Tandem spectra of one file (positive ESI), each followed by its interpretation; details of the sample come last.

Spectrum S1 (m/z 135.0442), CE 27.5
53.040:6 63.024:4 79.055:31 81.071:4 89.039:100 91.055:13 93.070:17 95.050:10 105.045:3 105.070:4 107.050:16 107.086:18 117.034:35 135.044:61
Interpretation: C8H7O2+; most likely C8H6O2 as [M+H]+. No structure assigned. Confidence 0.82.
Candidates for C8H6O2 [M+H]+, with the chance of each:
- 0.05 Phthalide, O=C1OCc2ccccc21
- 0.05 cycloocta-2,5,7-triene-1,4-dione, O=c1ccccc(=O)cc1
- 0.04 4H-1-benzofuran-2-one, O=C1C=C2CC=CC=C2O1
- 0.03 Phthalaldehyde, O=Cc1ccccc1C=O
- 0.83 something else
Annotated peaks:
- m/z 53.040 C4H5+ (loss of C4H2O2)
- m/z 63.024 C5H3+ (loss of C3H4O2)
- m/z 79.055 C6H7+ (loss of C2O2)
- m/z 89.039 C7H5+ (loss of CH2O2)
- m/z 91.055 C7H7+ (loss of CO2)
- m/z 107.050 C7H7O+ (loss of CO)
- m/z 117.034 C8H5O+ (loss of H2O)
- m/z 135.044 C8H7O2+ (precursor)

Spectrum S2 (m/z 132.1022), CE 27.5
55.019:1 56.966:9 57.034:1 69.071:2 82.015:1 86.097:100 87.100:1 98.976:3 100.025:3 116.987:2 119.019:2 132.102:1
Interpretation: Ion formula probably C6H14NO2+. This spectrum alone may not be enough to confirm it. Confidence 0.66.
Candidates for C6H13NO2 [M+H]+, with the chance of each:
- 0.35 Leucine, CC(C)CC(N)C(=O)O
- 0.05 Isoleucine, CCC(C)C(N)C(=O)O
- 0.60 something else
Annotated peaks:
- m/z 86.097 C5H12N+ (loss of CH2O2)
- m/z 132.102 C6H14NO2+ (precursor)

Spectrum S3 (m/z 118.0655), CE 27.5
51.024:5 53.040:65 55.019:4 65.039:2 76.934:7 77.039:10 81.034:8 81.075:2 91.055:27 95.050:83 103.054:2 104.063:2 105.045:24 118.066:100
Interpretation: Ion formula probably C8H8N+.

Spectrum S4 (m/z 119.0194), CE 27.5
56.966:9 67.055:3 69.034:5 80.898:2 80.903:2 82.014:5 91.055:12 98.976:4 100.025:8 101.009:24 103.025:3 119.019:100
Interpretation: Probably not a sample metabolite as such: magnesium adduct ion, MgC2H7O4+. Confidence 0.71.

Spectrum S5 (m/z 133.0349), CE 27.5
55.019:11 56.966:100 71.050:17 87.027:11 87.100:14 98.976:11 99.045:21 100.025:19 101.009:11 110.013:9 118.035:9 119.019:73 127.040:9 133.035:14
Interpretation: Neutral losses: CH4O to 101.009. Formula: undetermined. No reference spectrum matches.

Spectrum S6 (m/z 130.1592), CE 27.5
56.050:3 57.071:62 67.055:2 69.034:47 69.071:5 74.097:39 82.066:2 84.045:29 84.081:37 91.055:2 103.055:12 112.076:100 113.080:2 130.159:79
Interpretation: Composition C8H20N+; not identified further. Some main peaks are unassigned, so the spectrum may be mixed.

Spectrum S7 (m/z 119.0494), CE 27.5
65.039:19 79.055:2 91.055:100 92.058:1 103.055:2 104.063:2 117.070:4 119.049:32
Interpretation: Composition C8H7O+; not identified further. Confidence 1.00.
Candidates, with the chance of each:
- 0.30 Phenylacetic acid, O=C(O)Cc1ccccc1 as [M+H-H2O]+
- 0.04 4-ethenylidenecyclohexa-2,5-dien-1-one, C=C=C1C=CC(=O)C=C1 as [M+H]+
- 0.66 something else
Annotated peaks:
- m/z 65.039 C5H5+ (loss of C3H2O)
- m/z 91.055 C7H7+ (loss of CO)
- m/z 119.049 C8H7O+ (precursor)

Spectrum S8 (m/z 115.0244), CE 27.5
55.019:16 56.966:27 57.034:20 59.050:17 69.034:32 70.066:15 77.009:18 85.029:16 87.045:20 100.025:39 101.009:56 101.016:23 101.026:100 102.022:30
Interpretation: Formula: undetermined. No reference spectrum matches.

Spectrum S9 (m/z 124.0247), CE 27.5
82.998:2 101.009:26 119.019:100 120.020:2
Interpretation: Probably not a sample metabolite as such: magnesium adduct ion, MgC4H6NO2+. Confidence 0.91.

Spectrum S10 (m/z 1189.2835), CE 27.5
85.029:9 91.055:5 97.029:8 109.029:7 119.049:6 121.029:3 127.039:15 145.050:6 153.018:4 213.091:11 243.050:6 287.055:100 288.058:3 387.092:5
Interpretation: Ion formula probably C60H53O26+. Confidence 0.83.
Annotated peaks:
- m/z 85.029 C4H5O2+
- m/z 91.055 C7H7+
- m/z 97.029 C5H5O2+
- m/z 109.029 C6H5O2+
- m/z 119.049 C8H7O+
- m/z 127.039 C6H7O3+
- m/z 145.050 C6H9O4+
- m/z 153.018 C7H5O4+
- m/z 213.091 C14H13O2+
- m/z 243.050 C10H11O7+
- m/z 287.055 C15H11O6+
- m/z 387.092 C16H19O11+

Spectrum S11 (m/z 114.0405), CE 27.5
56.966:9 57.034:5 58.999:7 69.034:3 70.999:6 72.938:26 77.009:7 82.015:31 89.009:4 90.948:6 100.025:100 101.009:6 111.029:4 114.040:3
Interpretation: Probably not a sample metabolite as such: magnesium adduct ion, MgC3H8NO2+. Confidence 0.73.

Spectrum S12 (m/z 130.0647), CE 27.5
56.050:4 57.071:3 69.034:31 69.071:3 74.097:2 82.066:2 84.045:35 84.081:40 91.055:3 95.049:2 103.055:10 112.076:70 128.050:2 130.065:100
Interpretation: Ion formula probably C9H8N+. This spectrum alone may not be enough to confirm it. Some main peaks are unassigned, so the spectrum may be mixed.

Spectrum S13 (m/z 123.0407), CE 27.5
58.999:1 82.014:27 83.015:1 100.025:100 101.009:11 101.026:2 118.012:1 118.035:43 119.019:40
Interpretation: Probably not a sample metabolite as such: magnesium adduct ion, MgC4H7N2O+. Confidence 0.82.

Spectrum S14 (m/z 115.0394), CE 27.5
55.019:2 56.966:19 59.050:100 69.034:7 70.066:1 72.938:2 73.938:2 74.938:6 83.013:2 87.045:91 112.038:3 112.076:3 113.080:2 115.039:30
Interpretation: C5H7O3+; most likely C5H6O3 as [M+H]+. No structure assigned. Confidence 0.90.
Annotated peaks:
- m/z 59.050 C3H7O+ (loss of C2O2)
- m/z 69.034 C4H5O+ (loss of CH2O2)
- m/z 87.045 C4H7O2+ (loss of CO)
- m/z 115.039 C5H7O3+ (precursor)

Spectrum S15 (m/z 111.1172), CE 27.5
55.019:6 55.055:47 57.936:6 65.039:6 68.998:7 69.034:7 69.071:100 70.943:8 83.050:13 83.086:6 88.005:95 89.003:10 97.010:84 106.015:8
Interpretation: Composition C8H15+; not identified further.

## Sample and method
Source given for the study: Nephrolepis auriculata
MS platform: Q Exactive
Title: Reference metabolome of Nephrolepis auriculata, several tissues, redundant spectra removed
